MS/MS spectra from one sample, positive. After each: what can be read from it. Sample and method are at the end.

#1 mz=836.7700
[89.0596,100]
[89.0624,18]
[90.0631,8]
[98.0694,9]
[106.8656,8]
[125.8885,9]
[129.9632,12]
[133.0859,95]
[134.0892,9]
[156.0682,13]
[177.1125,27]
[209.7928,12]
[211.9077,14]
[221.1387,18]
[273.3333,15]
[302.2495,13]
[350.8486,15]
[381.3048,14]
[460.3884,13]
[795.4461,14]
Fragments with one fitting formula: 89.0596 C4H9O2+. Formula: undetermined. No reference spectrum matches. The spectrum may be mixed. Observed at 11.9 min. Collision energy 35.

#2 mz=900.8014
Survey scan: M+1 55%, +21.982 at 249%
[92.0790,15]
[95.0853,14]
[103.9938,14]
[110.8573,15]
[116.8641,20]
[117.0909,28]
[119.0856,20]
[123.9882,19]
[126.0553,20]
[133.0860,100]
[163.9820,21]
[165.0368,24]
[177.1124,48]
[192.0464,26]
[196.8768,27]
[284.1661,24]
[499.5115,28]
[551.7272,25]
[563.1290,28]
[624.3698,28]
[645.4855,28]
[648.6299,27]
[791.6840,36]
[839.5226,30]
The ion is C57H106NO6+. Observed at 11.9 min. Collision energy 35.

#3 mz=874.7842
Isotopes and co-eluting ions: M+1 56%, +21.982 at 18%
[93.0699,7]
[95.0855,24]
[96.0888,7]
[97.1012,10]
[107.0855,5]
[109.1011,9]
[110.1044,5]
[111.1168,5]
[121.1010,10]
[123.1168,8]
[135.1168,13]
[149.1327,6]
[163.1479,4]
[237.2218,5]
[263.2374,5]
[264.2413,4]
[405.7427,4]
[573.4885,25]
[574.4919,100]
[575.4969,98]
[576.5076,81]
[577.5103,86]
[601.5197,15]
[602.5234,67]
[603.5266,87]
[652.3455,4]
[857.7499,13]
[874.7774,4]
The ion is C55H104NO6+. Observed at 11.9 min. Collision energy 35.

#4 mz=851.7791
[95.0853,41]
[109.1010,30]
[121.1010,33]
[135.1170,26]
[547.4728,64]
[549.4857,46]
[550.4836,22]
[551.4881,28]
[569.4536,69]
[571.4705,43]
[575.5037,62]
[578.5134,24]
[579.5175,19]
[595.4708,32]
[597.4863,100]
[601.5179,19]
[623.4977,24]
Fragments with one fitting formula: 135.1170 C10H15+, 121.1010 C9H13+, 109.1010 C8H13+, 95.0853 C7H11+. Formula: undetermined. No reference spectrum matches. The spectrum may be mixed. Observed at 12.0 min. Collision energy 35.

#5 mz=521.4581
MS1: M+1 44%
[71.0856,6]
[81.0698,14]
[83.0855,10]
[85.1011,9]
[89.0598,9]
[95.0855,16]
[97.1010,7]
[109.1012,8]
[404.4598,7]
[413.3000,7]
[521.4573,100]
C33H61O4+; most likely C33H62O5 as [M+H-H2O]+. No structure assigned. This scan alone may not settle the call. Estimated probability 0.90. Observed at 12.0 min. Collision energy 35.
Peaks:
521.4573: C33H61O4+ precursor
109.1012: C8H13+
97.1010: C7H13+
95.0855: C7H11+
85.1011: C6H13+
83.0855: C6H11+
81.0698: C6H9+
71.0856: C5H11+

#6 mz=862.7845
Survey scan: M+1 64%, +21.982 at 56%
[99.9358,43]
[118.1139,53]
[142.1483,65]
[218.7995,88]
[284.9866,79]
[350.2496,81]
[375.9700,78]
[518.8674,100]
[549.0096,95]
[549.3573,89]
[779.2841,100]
Best ion formula, uncertain: C54H104NO6+. This scan alone may not settle the call. Much of the strong signal is not assigned to this ion. Observed at 12.0 min. Collision energy 35.

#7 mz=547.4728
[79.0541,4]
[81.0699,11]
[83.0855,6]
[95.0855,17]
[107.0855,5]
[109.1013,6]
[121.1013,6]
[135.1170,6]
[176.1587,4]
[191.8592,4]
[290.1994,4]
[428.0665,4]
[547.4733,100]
Best ion formula, uncertain: C35H63O4+. Observed at 12.0 min. Collision energy 35.
Peaks:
547.4733: C35H63O4+ precursor
135.1170: C10H15+
121.1013: C9H13+
109.1013: C8H13+
107.0855: C8H11+
95.0855: C7H11+
83.0855: C6H11+
81.0699: C6H9+
79.0541: C6H7+

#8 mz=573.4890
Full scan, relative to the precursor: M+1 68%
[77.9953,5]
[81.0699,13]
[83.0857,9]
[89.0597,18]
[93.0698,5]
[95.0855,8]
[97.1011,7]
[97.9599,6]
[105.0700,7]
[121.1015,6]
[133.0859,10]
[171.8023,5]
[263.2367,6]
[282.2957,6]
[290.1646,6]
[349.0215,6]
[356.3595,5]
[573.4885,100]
Best ion formula, uncertain: C37H65O4+. This scan alone may not settle the call. Estimated probability 0.84. Observed at 12.0 min. Collision energy 35.
Peaks:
573.4885: C37H65O4+ precursor
263.2367: C18H31O+
121.1015: C9H13+
105.0700: C8H9+
97.1011: C7H13+
95.0855: C7H11+
93.0698: C7H9+
83.0857: C6H11+
81.0699: C6H9+

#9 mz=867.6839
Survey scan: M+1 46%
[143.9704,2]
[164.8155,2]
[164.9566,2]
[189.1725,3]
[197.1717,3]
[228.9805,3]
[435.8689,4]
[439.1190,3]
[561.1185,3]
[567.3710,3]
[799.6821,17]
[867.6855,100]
The ion is C53H96KO6+. Another ion of the same compound would help confirm this. Observed at 12.0 min. Collision energy 35.

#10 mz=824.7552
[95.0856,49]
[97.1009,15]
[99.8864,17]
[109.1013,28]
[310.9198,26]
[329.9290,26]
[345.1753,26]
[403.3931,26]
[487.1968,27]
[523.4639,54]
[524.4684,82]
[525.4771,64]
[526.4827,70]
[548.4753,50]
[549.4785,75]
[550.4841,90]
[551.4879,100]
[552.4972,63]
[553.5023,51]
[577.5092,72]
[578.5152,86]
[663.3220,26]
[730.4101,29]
Fragments with one fitting formula: 109.1013 C8H13+, 97.1009 C7H13+, 95.0856 C7H11+. Formula: undetermined. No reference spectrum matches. Observed at 12.0 min. Collision energy 35.

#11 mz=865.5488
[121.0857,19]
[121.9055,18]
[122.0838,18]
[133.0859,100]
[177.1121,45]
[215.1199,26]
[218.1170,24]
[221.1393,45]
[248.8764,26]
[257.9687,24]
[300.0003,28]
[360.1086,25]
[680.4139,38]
Fragments with one fitting formula: 121.0857 C5H13O3+. Formula: undetermined. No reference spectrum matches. Observed at 12.0 min. Collision energy 35.

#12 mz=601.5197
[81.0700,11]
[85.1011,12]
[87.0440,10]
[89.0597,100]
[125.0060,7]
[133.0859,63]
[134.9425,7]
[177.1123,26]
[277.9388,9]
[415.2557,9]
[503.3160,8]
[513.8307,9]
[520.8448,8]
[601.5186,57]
Fragments with one fitting formula: 89.0597 C4H9O2+, 87.0440 C4H7O2+, 85.1011 C6H13+, 81.0700 C6H9+. Formula: undetermined. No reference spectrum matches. The spectrum may be mixed. Observed at 12.0 min. Collision energy 35.

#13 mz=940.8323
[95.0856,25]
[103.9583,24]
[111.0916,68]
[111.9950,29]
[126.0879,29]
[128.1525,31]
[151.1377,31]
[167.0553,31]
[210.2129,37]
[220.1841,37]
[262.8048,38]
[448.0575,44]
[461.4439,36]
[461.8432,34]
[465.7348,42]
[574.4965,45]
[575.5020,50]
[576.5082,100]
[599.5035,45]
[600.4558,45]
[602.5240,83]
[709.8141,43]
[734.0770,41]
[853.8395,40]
Best ion formula, uncertain: C60H110NO6+. Observed at 12.1 min. Collision energy 35.

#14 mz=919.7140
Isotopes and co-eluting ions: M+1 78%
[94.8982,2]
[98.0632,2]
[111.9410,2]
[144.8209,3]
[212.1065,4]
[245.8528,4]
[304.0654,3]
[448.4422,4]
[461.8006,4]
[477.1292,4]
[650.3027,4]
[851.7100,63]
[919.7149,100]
Best ion formula, uncertain: C57H100KO6+. Observed at 12.1 min. Collision energy 35.
Peaks:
919.7149: C57H100KO6+ precursor
851.7100: C55H95O6+ (loss of C2H5K)

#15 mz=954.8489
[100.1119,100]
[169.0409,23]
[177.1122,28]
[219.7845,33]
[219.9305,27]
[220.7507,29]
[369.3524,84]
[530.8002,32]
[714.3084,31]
Best ion formula, uncertain: C61H112NO6+. Estimated probability 0.85. Observed at 12.1 min. Collision energy 35.
Peaks:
369.3524: C27H45+

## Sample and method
Source: Homo sapiens
Mass spectrometer: Obitrap ID-X Tribrid
Study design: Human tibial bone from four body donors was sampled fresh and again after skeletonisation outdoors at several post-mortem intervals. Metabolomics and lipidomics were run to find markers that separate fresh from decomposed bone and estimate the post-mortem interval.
Material: tibial bone
Method: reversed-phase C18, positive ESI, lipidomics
Time: 2-10 days (fresh, pre-placement)
Decomposition stage: Fresh
Clinical group: deceased body donor
Data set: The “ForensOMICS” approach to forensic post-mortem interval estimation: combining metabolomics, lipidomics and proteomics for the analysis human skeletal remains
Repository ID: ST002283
